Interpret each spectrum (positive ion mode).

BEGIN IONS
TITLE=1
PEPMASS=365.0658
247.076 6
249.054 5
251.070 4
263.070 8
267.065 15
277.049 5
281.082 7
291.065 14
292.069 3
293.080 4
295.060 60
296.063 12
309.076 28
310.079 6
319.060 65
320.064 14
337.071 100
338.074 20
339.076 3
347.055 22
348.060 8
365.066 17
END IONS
Neutral losses: H2O to 347.055, CO to 337.071, CH2O2 to 319.060, C2H2O3 to 291.065. Formula candidates: C15H18NaO7S+ 0.51. Top candidate: [M+Na]+ of C15H18O7S. Assuming C15H18NaO7S+: fragment formulas: 347.055 C15H16NaO6S+, 337.071 C14H18NaO6S+, 319.060 C14H16NaO5S+, 309.076 C13H18NaO5S+, 295.060 C12H16NaO5S+, 291.065 C13H16NaO4S+, 281.082 C12H18NaO4S+, 277.049 C12H14NaO4S+, 267.065 C11H16NaO4S+, 263.070 C12H16NaO3S+, 249.054 C11H14NaO3S+, 247.076 C12H16NaO2S+. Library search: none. Elutes at 4.2 min.

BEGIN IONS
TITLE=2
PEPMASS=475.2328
133.101 9 C10H13+
161.095 8 C11H13O+
171.114 9
173.133 9
185.131 8 C14H17+
197.132 11 C15H17+
267.174 11 C19H23O+
281.190 10 C20H25O+
295.171 14
299.201 25
309.184 13 C21H25O2+
317.211 12
327.195 20 C21H27O3+
337.180 14 C22H25O3+
355.191 25 C22H27O4+
372.195 8
373.203 11
397.201 9 C24H29O5+ loss of C2H6O3
415.212 16 C24H31O6+ loss of C2H4O2
439.211 13 C26H31O6+ loss of 2 H2O
457.223 16
475.233 100 C26H35O8+ precursor
END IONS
Best ion formula, uncertain: C26H35O8+. Elutes at 4.3 min.

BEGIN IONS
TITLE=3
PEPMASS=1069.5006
299.201 13 C20H27O2+
309.185 7 C21H25O2+
327.196 18 C21H27O3+
328.201 4
337.180 8 C22H25O3+
354.183 4
355.191 26
356.194 7
379.189 4 C24H27O4+
397.201 6 C24H29O5+
411.216 4
413.231 3
421.200 3
439.211 23 C26H31O6+
440.215 6
457.222 100 C26H33O7+
458.225 29
459.229 5
475.233 61 C26H35O8+
476.237 18
493.244 15
494.244 5
END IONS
Likely formula C28H38O10 ([2M+H]+, ion C56H77O20+). Another ion of the same compound would help confirm this. Elutes at 4.3 min.

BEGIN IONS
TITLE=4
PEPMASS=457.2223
119.085 17 C9H11+
133.101 20 C10H13+
139.039 75 C7H7O3+
147.117 16 C11H15+
157.100 15 C12H13+
159.116 31 C12H15+
167.034 100 C8H7O4+
171.064 14 C8H11O4+
185.044 66 C8H9O5+
185.132 14 C14H17+
197.132 17 C15H17+
201.126 17 C14H17O+
213.128 13 C15H17O+
219.137 29 C14H19O2+
241.122 19 C16H17O2+
241.159 13
255.138 18 C17H19O2+
261.185 17 C17H25O2+
301.145 31
313.144 14
393.206 15
411.217 32
END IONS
Best ion formula, uncertain: C26H33O7+. Elutes at 4.3 min.

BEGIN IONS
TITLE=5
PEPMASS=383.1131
105.071 3
107.083 3
109.101 5
111.080 4
123.041 5
123.082 6
135.079 7
145.066 5
151.039 100 C8H7O3+
152.042 7
163.071 3
187.077 23
187.113 4
190.062 13 C11H10O3+•
191.069 11 C11H11O3+
215.070 53 C13H11O3+
216.076 6
233.080 24 C13H13O4+
234.082 4
237.105 3
255.120 4
325.071 4 C18H13O6+ loss of C3H6O
END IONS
Tentatively mitorubrin, CC=CC1=CC2=CC(=O)C(C)(OC(=O)c3c(C)cc(O)cc3O)C(=O)C2=CO1 (C21H18O7, [M+H]+). Elutes at 4.4 min.
Ranked candidates: mitorubrin, CC=CC1=CC2=CC(=O)C(C)(OC(=O)c3c(C)cc(O)cc3O)C(=O)C2=CO1 as [M+H]+ 0.52 | Purpurquinone C, CC=CC1=CC2=CC(=O)C(C)(OC(=O)c3c(C)cc(O)cc3O)C(=O)C2(O)CO1 as [M+H-H2O]+ 0.03 | Talaraculone F, Cc1cc(O)cc(O)c1C(=O)OC1C2=COC(C=CCO)=CC2=CC(=O)C1(C)O as [M+H-H2O]+ 0.03 | something else 0.42

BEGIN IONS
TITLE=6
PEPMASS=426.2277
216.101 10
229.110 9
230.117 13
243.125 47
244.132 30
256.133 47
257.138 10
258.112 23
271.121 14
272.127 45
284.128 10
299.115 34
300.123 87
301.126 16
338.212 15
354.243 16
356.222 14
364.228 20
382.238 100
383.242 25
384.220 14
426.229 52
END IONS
Neutral losses: CO2 to 382.238. Formula candidates: C20H37NNaO5S+ 0.14. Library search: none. Elutes at 4.6 min.

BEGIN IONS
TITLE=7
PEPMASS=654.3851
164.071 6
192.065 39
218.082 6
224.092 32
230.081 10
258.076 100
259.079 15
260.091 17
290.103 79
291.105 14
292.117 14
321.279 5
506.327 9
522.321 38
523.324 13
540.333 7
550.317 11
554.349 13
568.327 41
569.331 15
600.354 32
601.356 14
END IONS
No confident formula. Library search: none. Elutes at 4.6 min.

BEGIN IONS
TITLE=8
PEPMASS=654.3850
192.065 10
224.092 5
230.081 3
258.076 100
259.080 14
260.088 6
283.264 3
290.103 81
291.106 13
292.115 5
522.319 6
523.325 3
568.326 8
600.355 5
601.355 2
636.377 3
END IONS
No confident formula. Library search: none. Elutes at 4.7 min.

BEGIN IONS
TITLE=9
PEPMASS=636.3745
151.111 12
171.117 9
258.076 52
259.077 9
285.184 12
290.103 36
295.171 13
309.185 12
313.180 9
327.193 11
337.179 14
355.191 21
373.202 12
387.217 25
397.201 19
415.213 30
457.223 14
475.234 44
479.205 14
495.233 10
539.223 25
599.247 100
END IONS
By mass alone: 171.117 C13H15+, 151.111 C10H15O+. No confident formula. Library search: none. Elutes at 4.7 min.

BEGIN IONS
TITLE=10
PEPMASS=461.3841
81.070 25 C6H9+
95.085 94 C7H11+
107.085 33 C8H11+
109.101 49 C8H13+
119.085 20 C9H11+
121.100 83 C9H13+
123.117 46 C9H15+
133.100 37 C10H13+
135.116 57 C10H15+
136.039 95
147.116 26 C11H15+
149.132 40 C11H17+
163.147 27 C12H19+
165.164 20 C12H21+
177.163 22 C13H21+
347.330 19 C24H43O+
365.341 27 C24H45O2+ loss of C2H8O4
371.330 42 C26H43O+ loss of H10O5
389.344 100
390.346 30
407.353 49
408.355 17
END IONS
Likely formula C26H52O6 ([M+H]+, ion C26H53O6+). Elutes at 4.8 min.
Ranked candidates for C26H52O6 [M+H]+: 2,16,17,21-tetrahydroxyhexacosanoic acid, CCCCCC(O)CCCC(O)C(O)CCCCCCCCCCCCCC(O)C(=O)O 0.11 | [1,2,2,3,3-pentakis(hydroxymethyl)cycloicosyl]methanol, OCC1(CO)CCCCCCCCCCCCCCCCCC(CO)(CO)C1(CO)CO 0.03 | something else 0.86

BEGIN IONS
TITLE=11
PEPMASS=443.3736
81.070 50 C6H9+
83.087 21
95.085 100 C7H11+
97.102 21
107.086 22 C8H11+
109.101 75 C8H13+
119.085 17 C9H11+
121.100 30 C9H13+
123.079 26
123.117 63 C9H15+
133.101 20 C10H13+
135.116 43 C10H15+
137.095 19 C9H13O+
137.132 24 C10H17+
141.127 50 C9H17O+
149.131 36
151.148 30 C11H19+
161.133 20
361.347 34 C25H45O+ loss of CH6O4
379.358 44
407.356 29
408.357 16
END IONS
Best ion formula, uncertain: C26H51O5+. Another ion of the same compound would help confirm this. Elutes at 4.9 min.

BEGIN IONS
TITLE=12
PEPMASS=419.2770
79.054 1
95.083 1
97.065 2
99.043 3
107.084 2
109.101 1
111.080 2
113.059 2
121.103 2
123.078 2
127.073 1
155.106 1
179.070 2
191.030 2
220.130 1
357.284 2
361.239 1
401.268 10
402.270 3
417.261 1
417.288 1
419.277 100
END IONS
By mass alone: 155.106 C9H15O2+, 111.080 C7H11O+, 109.101 C8H13+, 97.065 C6H9O+, 79.054 C6H7+. No confident formula. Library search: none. Elutes at 5.0 min.

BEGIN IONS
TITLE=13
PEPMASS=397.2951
95.086 32
107.086 35 C8H11+
109.100 70 C8H13+
121.102 20
123.117 35 C9H15+
133.100 47 C10H13+
135.080 45 C9H11O+
137.059 79 C8H9O2+
137.095 32 C9H13O+
147.119 22
157.101 21 C12H13+
159.116 25 C12H15+
161.097 100 C11H13O+
163.113 38
175.111 37 C12H15O+
189.091 27 C12H13O2+
191.104 23
203.142 30 C14H19O+
217.158 25 C15H21O+
231.138 28
315.270 29
343.264 23
END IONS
Tentatively Radiclonic acid, CCC(C)CC(C)CC(CO)CC(C)C=C(C)C=C(CC(C)C(=O)O)C(=O)O or a related isomer (C23H40O5, [M+H]+). Elutes at 5.0 min.
Ranked candidates for C23H40O5 [M+H]+: Radiclonic acid, CCC(C)CC(C)CC(CO)CC(C)C=C(C)C=C(CC(C)C(=O)O)C(=O)O 0.41 | something else 0.59

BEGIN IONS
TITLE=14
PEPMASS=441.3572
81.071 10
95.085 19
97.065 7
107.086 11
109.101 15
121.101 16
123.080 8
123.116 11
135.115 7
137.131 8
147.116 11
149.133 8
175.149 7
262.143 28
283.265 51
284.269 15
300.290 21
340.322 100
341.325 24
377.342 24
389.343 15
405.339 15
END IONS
By mass alone: 147.116 C11H15+, 123.116 C9H15+, 121.101 C9H13+, 109.101 C8H13+, 107.086 C8H11+, 97.065 C6H9O+, 95.085 C7H11+. No confident formula. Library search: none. Elutes at 5.2 min.

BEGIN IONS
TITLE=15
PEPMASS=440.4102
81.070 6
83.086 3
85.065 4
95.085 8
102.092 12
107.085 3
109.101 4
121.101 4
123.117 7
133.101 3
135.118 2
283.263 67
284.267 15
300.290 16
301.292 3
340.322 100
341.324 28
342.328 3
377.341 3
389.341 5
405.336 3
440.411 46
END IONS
Likely formula C27H53NO3 ([M+H]+, ion C27H54NO3+). Elutes at 5.2 min.

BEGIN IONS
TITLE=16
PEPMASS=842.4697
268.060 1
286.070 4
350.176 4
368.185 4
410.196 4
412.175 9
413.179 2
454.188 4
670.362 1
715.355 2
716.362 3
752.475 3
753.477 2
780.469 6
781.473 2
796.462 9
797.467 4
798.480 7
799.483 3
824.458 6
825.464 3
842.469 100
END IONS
Neutral losses: H2O to 824.458, CO2 to 798.480, CH2O2 to 796.462. No confident formula. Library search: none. Elutes at 5.2 min.

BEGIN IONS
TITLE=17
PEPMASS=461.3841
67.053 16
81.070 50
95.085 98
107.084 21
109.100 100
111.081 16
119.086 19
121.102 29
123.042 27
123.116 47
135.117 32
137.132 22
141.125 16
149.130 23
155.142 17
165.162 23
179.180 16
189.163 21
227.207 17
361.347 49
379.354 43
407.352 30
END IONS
Neutral losses: 3 H2O to 407.352. Formula candidates: C26H53O6+ 0.56. Top candidate: [M+H]+ of C26H52O6. Assuming C26H53O6+: assigned ions: 407.352 C26H47O3+, 379.354 C25H47O2+, 189.163 C14H21+, 179.180 C13H23+, 165.162 C12H21+, 155.142 C10H19O+, 137.132 C10H17+, 135.117 C10H15+, 123.116 C9H15+, 121.102 C9H13+, 119.086 C9H11+, 111.081 C7H11O+, 109.100 C8H13+, 95.085 C7H11+, 81.070 C6H9+. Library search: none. Elutes at 5.2 min.

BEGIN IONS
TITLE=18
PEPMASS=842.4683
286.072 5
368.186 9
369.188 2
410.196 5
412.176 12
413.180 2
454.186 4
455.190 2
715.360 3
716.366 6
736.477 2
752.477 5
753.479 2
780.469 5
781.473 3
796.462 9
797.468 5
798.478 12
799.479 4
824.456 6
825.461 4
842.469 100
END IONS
Neutral losses: H2O to 824.456, CO2 to 798.478, CH2O2 to 796.462. No confident formula. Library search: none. Elutes at 5.3 min.

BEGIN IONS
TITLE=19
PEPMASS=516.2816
84.081 20 C5H10N+
97.066 10
109.101 20 C8H13+
121.101 12 C9H13+
123.040 10
123.082 11
123.113 8
133.101 13 C10H13+
137.054 8
137.094 7
151.114 8
155.117 30 C8H15N2O+
181.082 8
183.113 20 C9H15N2O2+
195.100 9 C11H15O3+
223.107 22 C11H15N2O3+
231.149 74 C14H19N2O+
232.152 12
255.118 9
259.144 31 C15H19N2O2+
334.176 100 C17H24N3O4+
335.179 27
END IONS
Likely formula C26H37N5O6 ([M+H]+, ion C26H38N5O6+). Elutes at 5.3 min.

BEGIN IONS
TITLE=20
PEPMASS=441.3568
79.055 14 C6H7+
81.070 49 C6H9+
95.085 100 C7H11+
97.066 17
107.085 21 C8H11+
109.101 74 C8H13+
121.101 32 C9H13+
123.081 21
123.116 21 C9H15+
135.117 30 C10H15+
137.131 23
149.133 35 C11H17+
161.130 15
181.157 14 C12H21O+
189.163 15 C14H21+
207.175 15
311.152 15
359.329 28 C25H43O+ loss of CH6O4
377.338 38
378.349 22
391.360 22
405.334 16 C26H45O3+ loss of 2 H2O
END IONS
Best ion formula, uncertain: C26H49O5+. A better scan would help confirm this. Elutes at 5.3 min.

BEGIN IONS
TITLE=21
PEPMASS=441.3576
81.069 11 C6H9+
83.087 11
93.069 11 C7H9+
95.085 32 C7H11+
97.101 14 C7H13+
107.085 17 C8H11+
109.100 16 C8H13+
121.063 11
121.100 23 C9H13+
123.082 12
133.100 12 C10H13+
135.117 26 C10H15+
137.095 13 C9H13O+
137.132 15 C10H17+
149.132 13 C11H17+
163.147 13 C12H19+
377.341 29 C25H45O2+ loss of CH2O2 + H2O
378.343 17
393.335 16 C25H45O3+ loss of CH4O2
405.334 12 C26H45O3+ loss of 2 H2O
421.333 13
439.342 100
END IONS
Best ion formula, uncertain: C26H49O5+. Elutes at 5.4 min.

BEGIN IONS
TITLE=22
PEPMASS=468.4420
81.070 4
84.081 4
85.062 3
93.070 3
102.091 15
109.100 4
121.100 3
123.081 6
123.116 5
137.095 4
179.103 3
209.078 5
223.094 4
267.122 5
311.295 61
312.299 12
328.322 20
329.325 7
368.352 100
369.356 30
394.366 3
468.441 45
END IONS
Tentatively CCCCCCCCCCCCCCCCCC(=O)OCCN1C(C)(C)CC(O)CC1(C)C or a related isomer (C29H57NO3, [M+H]+). Elutes at 5.5 min.

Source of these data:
Species: Curreya grandicipis
MS platform: impact HD
Preparation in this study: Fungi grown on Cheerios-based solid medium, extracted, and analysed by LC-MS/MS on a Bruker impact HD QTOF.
Material: fungal culture extract
Medium: Cheerios-based medium
Project: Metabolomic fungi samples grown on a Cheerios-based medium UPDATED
